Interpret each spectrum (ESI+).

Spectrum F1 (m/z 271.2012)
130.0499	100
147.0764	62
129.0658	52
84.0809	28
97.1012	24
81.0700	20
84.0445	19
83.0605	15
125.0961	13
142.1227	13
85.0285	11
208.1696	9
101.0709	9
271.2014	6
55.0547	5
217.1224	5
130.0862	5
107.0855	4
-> Tentative composition C14H27N2O3+. (p = 0.51). RT = 176 s.
Peaks:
- 271.2014 precursor
- 208.1696 C13H22NO+
- 147.0764 C5H11N2O3+
- 142.1227 C8H16NO+
- 130.0862 C6H12NO2+
- 130.0499 C5H8NO3+
- 129.0658 C5H9N2O2+
- 125.0961 C8H13O+
- 107.0855 C8H11+
- 101.0709 C4H9N2O+
- 97.1012 C7H13+
- 85.0285 C4H5O2+
- 84.0809 C5H10N+
- 84.0445 C4H6NO+
- 83.0605 C4H7N2+
- 81.0700 C6H9+
- 55.0547 C4H7+

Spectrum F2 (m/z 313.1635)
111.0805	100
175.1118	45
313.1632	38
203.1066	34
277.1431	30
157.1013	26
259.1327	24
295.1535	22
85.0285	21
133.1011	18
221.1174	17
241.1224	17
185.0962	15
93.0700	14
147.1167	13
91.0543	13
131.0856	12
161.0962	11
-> Tentative composition C16H25O6+. This scan alone may not settle the call. (p = 0.71). RT = 175 s.
Peaks:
- 313.1632 precursor
- 295.1535 C16H23O5+
- 277.1431 C16H21O4+
- 259.1327 C16H19O3+
- 241.1224 C16H17O2+
- 221.1174 C13H17O3+
- 203.1066 C13H15O2+
- 185.0962 C13H13O+
- 175.1118 C12H15O+
- 161.0962 C11H13O+
- 157.1013 C12H13+
- 147.1167 C11H15+
- 133.1011 C10H13+
- 131.0856 C10H11+
- 111.0805 C7H11O+
- 93.0700 C7H9+
- 91.0543 C7H7+
- 85.0285 C4H5O2+

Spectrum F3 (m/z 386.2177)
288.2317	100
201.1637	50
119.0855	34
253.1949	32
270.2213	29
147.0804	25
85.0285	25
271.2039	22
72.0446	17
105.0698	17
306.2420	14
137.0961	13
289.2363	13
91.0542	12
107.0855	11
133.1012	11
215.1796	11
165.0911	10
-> Ion C19H32NO7+, likely [M+H]+ of C19H31NO7; structure open. This scan alone may not settle the call. (p = 0.83). RT = 173 s.
Peaks:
- 215.1796 C16H23+
- 201.1637 C15H21+
- 165.0911 C10H13O2+
- 147.0804 C10H11O+
- 137.0961 C9H13O+
- 133.1012 C10H13+
- 119.0855 C9H11+
- 107.0855 C8H11+
- 105.0698 C8H9+
- 91.0542 C7H7+
- 85.0285 C4H5O2+
- 72.0446 C3H6NO+

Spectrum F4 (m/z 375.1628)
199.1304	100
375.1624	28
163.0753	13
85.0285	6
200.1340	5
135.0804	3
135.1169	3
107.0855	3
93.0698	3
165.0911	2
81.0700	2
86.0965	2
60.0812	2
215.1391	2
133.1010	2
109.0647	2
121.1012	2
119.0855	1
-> Ion C15H28NaO9+, likely [M+Na]+ of C15H28O9; structure open. This ion alone may not settle the call. (p = 0.80). RT = 175 s.
Peaks:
- 375.1624 precursor
- 199.1304 C9H20NaO3+
- 163.0753 C10H11O2+
- 85.0285 C4H5O2+

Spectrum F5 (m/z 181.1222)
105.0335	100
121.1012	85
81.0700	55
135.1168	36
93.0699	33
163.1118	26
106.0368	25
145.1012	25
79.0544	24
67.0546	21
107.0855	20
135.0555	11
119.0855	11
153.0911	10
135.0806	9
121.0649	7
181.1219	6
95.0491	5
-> Composition C11H17O2+; not identified further. (p = 1.00). RT = 164 s.
Peaks:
- 181.1219 precursor
- 163.1118 C11H15O+
- 153.0911 C9H13O2+
- 145.1012 C11H13+
- 135.1168 C10H15+
- 135.0806 C9H11O+
- 121.1012 C9H13+
- 121.0649 C8H9O+
- 119.0855 C9H11+
- 107.0855 C8H11+
- 95.0491 C6H7O+
- 93.0699 C7H9+
- 81.0700 C6H9+
- 79.0544 C6H7+
- 67.0546 C5H7+

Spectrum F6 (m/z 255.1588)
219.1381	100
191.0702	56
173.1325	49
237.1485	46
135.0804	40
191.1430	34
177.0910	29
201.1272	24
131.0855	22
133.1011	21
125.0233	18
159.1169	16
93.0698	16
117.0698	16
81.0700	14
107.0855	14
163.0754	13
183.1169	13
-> Ion C14H23O4+, likely [M+H]+ of C14H22O4; structure open. (p = 0.86). RT = 166 s.
Peaks:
- 237.1485 C14H21O3+
- 219.1381 C14H19O2+
- 201.1272 C14H17O+
- 191.1430 C13H19O+
- 183.1169 C14H15+
- 177.0910 C11H13O2+
- 173.1325 C13H17+
- 159.1169 C12H15+
- 135.0804 C9H11O+
- 133.1011 C10H13+
- 131.0855 C10H11+
- 125.0233 C6H5O3+
- 117.0698 C9H9+
- 107.0855 C8H11+
- 93.0698 C7H9+
- 81.0700 C6H9+

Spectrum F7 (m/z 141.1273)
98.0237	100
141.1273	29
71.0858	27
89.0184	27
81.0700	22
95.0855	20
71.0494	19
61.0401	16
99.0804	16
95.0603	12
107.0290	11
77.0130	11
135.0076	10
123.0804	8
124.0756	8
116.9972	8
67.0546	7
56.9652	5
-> Tentative composition C9H17O+. Possibly formed in the source. Much of the strong signal is not assigned to this ion. RT = 175 s

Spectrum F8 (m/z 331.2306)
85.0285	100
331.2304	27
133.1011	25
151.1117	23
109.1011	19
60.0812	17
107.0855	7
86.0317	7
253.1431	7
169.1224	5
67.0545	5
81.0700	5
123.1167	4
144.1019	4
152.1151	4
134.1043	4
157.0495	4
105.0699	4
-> Likely the lipid CAR 10:1;O (C17H31NO5, [M+H]+). The selected precursor is its M+1 isotope peak. (p = 0.73). RT = 169 s

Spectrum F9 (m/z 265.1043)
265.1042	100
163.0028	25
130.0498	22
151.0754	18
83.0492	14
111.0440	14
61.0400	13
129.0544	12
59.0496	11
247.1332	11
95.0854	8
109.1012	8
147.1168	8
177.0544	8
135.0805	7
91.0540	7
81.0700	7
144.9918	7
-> Tentative composition C12H18NaO5+. This ion alone may not settle the call. (p = 0.60). RT = 167 s.
Peaks:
- 265.1042 precursor
- 177.0544 C10H9O3+
- 151.0754 C9H11O2+
- 147.1168 C11H15+
- 135.0805 C9H11O+
- 129.0544 C6H9O3+
- 111.0440 C6H7O2+
- 109.1012 C8H13+
- 95.0854 C7H11+
- 91.0540 C7H7+
- 83.0492 C5H7O+
- 81.0700 C6H9+
- 59.0496 C3H7O+

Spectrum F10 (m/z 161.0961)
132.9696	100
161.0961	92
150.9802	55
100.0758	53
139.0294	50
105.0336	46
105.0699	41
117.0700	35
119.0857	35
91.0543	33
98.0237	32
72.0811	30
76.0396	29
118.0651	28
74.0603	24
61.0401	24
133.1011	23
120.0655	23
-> Tentative composition C11H13O+. Much of the strong signal is not assigned to this ion. RT = 164 s

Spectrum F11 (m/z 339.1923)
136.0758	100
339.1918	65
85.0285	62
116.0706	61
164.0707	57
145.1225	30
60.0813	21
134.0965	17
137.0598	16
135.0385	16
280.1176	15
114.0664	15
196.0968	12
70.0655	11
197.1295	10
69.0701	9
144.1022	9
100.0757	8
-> Low-mass fragments fit 145.1225 C8H17O2+, 144.1022 C7H14NO2+, 136.0758 C8H10NO+, 134.0965 C9H12N+, 116.0706 C5H10NO2+, 100.0757 C5H10NO+, 85.0285 C4H5O2+, 70.0655 C4H8N+, 69.0701 C5H9+, 60.0813 C3H10N+. Formula: undetermined. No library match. RT = 163 s

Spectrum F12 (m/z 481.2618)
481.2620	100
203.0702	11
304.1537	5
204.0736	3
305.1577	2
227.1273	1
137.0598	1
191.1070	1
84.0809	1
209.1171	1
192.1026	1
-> Tentative composition C25H38NO8+. The selected precursor is its M+1 isotope peak. (p = 0.70). RT = 165 s

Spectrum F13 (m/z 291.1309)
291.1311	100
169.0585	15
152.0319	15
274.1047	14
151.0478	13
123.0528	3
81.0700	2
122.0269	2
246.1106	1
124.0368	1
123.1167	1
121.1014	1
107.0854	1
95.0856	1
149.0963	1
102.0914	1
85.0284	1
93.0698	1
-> Ion C13H20N2NaO4+, likely [M+Na]+ of C13H20N2O4; structure open. (p = 0.82). RT = 168 s.
Peaks:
- 291.1311 precursor
- 274.1047 C13H17NNaO4+
- 246.1106 C12H17NNaO3+
- 169.0585 C5H10N2NaO3+
- 152.0319 C5H7NNaO3+
- 151.0478 C5H8N2NaO2+
- 149.0963 C10H13O+
- 124.0368 C4H7NNaO2+
- 123.1167 C9H15+
- 123.0528 C4H8N2NaO+
- 121.1014 C9H13+
- 107.0854 C8H11+
- 102.0914 C5H12NO+
- 95.0856 C7H11+
- 93.0698 C7H9+
- 85.0284 C4H5O2+
- 81.0700 C6H9+

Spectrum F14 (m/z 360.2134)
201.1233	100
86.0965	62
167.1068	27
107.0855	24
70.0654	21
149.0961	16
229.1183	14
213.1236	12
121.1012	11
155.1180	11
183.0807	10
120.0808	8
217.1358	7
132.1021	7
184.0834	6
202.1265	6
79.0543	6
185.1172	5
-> Tentatively Asp-Ile-Ile, CCC(C)C(NC(=O)C(NC(=O)C(N)CC(=O)O)C(C)CC)C(=O)O or a related isomer (C16H29N3O6, [M+H]+). (p = 0.51). RT = 166 s.
Peaks:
- 229.1183 C10H17N2O4+
- 213.1236 C10H17N2O3+
- 201.1233 C9H17N2O3+
- 185.1172 C10H17O3+
- 183.0807 C13H11O+
- 167.1068 C10H15O2+
- 155.1180 C8H15N2O+
- 149.0961 C10H13O+
- 132.1021 C6H14NO2+
- 121.1012 C9H13+
- 120.0808 C8H10N+
- 107.0855 C8H11+
- 86.0965 C5H12N+
- 79.0543 C6H7+
- 70.0654 C4H8N+

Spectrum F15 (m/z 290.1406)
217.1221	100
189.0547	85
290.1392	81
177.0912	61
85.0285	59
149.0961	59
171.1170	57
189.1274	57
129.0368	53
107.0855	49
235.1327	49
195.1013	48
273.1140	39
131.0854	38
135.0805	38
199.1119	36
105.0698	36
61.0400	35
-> Precursor loses NH3 to 273.1140. Low-mass fragments fit 171.1170 C13H15+, 149.0961 C10H13O+, 135.0805 C9H11O+, 131.0854 C10H11+, 107.0855 C8H11+, 105.0698 C8H9+, 85.0285 C4H5O2+. Formula: undetermined. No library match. RT = 174 s

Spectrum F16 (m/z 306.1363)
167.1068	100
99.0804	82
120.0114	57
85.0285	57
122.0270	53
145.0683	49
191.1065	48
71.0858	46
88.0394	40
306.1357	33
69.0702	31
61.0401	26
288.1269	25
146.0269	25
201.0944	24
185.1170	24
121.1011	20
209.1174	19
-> Ion C13H24NO5S+, likely [M+H]+ of C13H23NO5S; structure open. This scan alone may not settle the call. (p = 0.72). RT = 169 s.
Peaks:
- 306.1357 precursor
- 288.1269 C13H22NO4S+
- 209.1174 C12H17O3+
- 201.0944 C10H17O2S+
- 191.1065 C12H15O2+
- 185.1170 C10H17O3+
- 167.1068 C10H15O2+
- 146.0269 C5H8NO2S+
- 145.0683 C7H13OS+
- 122.0270 C3H8NO2S+
- 121.1011 C9H13+
- 120.0114 C3H6NO2S+
- 99.0804 C6H11O+
- 88.0394 C3H6NO2+
- 85.0285 C4H5O2+
- 71.0858 C5H11+
- 69.0702 C5H9+

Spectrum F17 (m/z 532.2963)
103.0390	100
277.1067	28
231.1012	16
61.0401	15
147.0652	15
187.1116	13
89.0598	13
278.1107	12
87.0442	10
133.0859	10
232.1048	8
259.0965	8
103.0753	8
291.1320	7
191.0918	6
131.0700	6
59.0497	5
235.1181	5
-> Tentative composition C22H46NO13+. (p = 0.59). RT = 169 s.
Peaks:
- 277.1067 C15H17O5+
- 259.0965 C15H15O4+
- 235.1181 C10H19O6+
- 231.1012 C14H15O3+
- 191.0918 C8H15O5+
- 187.1116 C13H15O+
- 147.0652 C6H11O4+
- 133.0859 C6H13O3+
- 131.0700 C6H11O3+
- 103.0753 C5H11O2+
- 103.0390 C4H7O3+
- 89.0598 C4H9O2+
- 87.0442 C4H7O2+
- 59.0497 C3H7O+
Chance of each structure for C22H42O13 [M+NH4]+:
- 0.15 COC(=O)COCCOCCOCCOCCOCCOCCOCCOCCOCC(=O)OC
- 0.06 CCOC(=O)COCCOCCOCCOCCOCCOCCOCCOCCOCC(=O)O (in silico)
- 0.79 none of these

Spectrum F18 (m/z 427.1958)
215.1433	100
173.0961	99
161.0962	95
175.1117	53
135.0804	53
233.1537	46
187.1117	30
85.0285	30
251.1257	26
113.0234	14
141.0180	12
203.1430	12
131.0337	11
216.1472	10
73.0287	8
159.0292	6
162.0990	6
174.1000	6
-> Tentative composition C21H31O9+. (p = 0.88). RT = 169 s.
Peaks:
- 233.1537 C15H21O2+
- 215.1433 C15H19O+
- 203.1430 C14H19O+
- 187.1117 C13H15O+
- 175.1117 C12H15O+
- 173.0961 C12H13O+
- 161.0962 C11H13O+
- 159.0292 C6H7O5+
- 141.0180 C6H5O4+
- 135.0804 C9H11O+
- 131.0337 C5H7O4+
- 113.0234 C5H5O3+
- 85.0285 C4H5O2+
- 73.0287 C3H5O2+

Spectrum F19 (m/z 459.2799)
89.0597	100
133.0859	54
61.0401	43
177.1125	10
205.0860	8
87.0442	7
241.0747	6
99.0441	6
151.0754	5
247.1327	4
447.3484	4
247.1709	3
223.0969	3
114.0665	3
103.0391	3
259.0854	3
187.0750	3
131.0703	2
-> [M+H]+ of C20H42O11, probably decaethylene glycol, OCCOCCOCCOCCOCCOCCOCCOCCOCCOCCO. Likely class: Organooxygen compounds. (p = 0.87). RT = 166 s.
Peaks:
- 205.0860 C12H13O3+
- 177.1125 C8H17O4+
- 151.0754 C9H11O2+
- 133.0859 C6H13O3+
- 99.0441 C5H7O2+
- 89.0597 C4H9O2+
- 87.0442 C4H7O2+
Chance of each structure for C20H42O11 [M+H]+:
- 0.87 decaethylene glycol, OCCOCCOCCOCCOCCOCCOCCOCCOCCOCCO
- 0.13 none of these

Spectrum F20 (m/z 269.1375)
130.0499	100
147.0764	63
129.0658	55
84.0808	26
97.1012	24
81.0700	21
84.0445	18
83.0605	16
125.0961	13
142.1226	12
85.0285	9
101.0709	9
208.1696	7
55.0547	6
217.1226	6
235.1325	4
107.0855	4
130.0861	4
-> Low-mass fragments fit 147.0764 C5H11N2O3+, 125.0961 C8H13O+, 101.0709 C4H9N2O+, 97.1012 C7H13+, 85.0285 C4H5O2+, 84.0808 C5H10N+, 84.0445 C4H6NO+, 83.0605 C4H7N2+, 81.0700 C6H9+, 55.0547 C4H7+. Formula: undetermined. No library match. RT = 176 s

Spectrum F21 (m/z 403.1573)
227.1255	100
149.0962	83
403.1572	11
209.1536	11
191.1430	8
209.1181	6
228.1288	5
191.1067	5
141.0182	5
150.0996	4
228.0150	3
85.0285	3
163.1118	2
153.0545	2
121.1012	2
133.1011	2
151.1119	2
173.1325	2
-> Tentative composition C16H28NaO10+. (p = 0.56). RT = 174 s.
Peaks:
- 403.1572 precursor
- 227.1255 C10H20NaO4+
- 209.1536 C13H21O2+
- 209.1181 C12H17O3+
- 191.1430 C13H19O+
- 191.1067 C12H15O2+
- 149.0962 C10H13O+
- 141.0182 C6H5O4+

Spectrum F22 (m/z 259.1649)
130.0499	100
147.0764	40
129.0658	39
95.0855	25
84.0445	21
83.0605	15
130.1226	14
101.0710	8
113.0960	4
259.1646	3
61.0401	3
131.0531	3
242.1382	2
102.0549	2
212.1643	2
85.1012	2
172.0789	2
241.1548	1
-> Tentatively 4-methylhexanoylglutamine, CCC(C)CCC(=O)NC(CCC(N)=O)C(=O)O or a related isomer (C12H22N2O4, [M+H]+). Likely class: Carboxylic acids and derivatives. (p = 0.53). RT = 174 s.
Peaks:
- 259.1646 precursor
- 147.0764 C5H11N2O3+
- 130.1226 C7H16NO+
- 130.0499 C5H8NO3+
- 129.0658 C5H9N2O2+
- 101.0710 C4H9N2O+
- 95.0855 C7H11+
- 84.0445 C4H6NO+
- 83.0605 C4H7N2+
Chance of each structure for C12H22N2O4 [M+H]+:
- 0.30 Gln-C7:0, CCCCCCC(=O)NC(CCC(N)=O)C(=O)O
- 0.14 4-methylhexanoylglutamine, CCC(C)CCC(=O)NC(CCC(N)=O)C(=O)O
- 0.04 CC(C)CCCC(=O)NC(CCC(N)=O)C(=O)O (in silico)
- 0.52 none of these

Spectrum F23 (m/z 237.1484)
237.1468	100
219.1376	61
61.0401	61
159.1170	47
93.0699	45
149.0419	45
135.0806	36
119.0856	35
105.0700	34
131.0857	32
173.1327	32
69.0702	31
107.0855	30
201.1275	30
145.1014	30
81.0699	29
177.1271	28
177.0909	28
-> Precursor loses H2O to 219.1376, 2 H2O to 201.1275, C2H4O2 to 177.1271, CH2O2 + H2O to 173.1327. Low-mass fragments fit 173.1327 C13H17+, 159.1170 C12H15+, 145.1014 C11H13+, 135.0806 C9H11O+, 131.0857 C10H11+, 119.0856 C9H11+, 107.0855 C8H11+, 105.0700 C8H9+, 93.0699 C7H9+, 81.0699 C6H9+, 69.0702 C5H9+. Formula: undetermined. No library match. RT = 164 s

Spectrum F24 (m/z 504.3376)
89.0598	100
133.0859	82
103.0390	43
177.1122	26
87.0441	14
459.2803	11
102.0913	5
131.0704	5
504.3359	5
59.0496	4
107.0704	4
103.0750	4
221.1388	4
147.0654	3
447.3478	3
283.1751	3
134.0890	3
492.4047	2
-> Ion C22H50NO11+, likely [M+NH4]+ of C22H46O11; structure open. Likely class: Organooxygen compounds. (p = 0.76). RT = 165 s.
Peaks:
- 504.3359 precursor
- 459.2803 C20H43O11+
- 177.1122 C8H17O4+
- 133.0859 C6H13O3+
- 131.0704 C6H11O3+
- 103.0390 C4H7O3+
- 89.0598 C4H9O2+
- 87.0441 C4H7O2+
Chance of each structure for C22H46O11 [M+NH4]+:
- 0.30 CCOCCOCCOCCOCCOCCOCCOCCOCCOCCOCCO
- 0.70 none of these

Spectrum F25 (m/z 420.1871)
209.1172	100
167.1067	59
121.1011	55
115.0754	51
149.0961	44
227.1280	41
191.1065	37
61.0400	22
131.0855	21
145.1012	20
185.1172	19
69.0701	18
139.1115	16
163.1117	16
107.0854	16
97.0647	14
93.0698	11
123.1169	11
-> Ion C18H30NO10+, likely [M+NH4]+ of C18H26O10; structure open. This scan alone may not settle the call. (p = 0.84). RT = 170 s.
Peaks:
- 227.1280 C12H19O4+
- 209.1172 C12H17O3+
- 191.1065 C12H15O2+
- 185.1172 C10H17O3+
- 167.1067 C10H15O2+
- 163.1117 C11H15O+
- 149.0961 C10H13O+
- 145.1012 C11H13+
- 139.1115 C9H15O+
- 131.0855 C10H11+
- 123.1169 C9H15+
- 121.1011 C9H13+
- 115.0754 C6H11O2+
- 107.0854 C8H11+
- 97.0647 C6H9O+
- 93.0698 C7H9+
- 69.0701 C5H9+

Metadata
Organism or sample type: Homo sapiens
Instrument: Q Exactive
Study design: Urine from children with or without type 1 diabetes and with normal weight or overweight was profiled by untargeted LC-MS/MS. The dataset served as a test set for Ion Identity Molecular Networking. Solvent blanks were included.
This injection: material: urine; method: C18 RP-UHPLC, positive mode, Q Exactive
Data set: IIN - Seed Urine Data
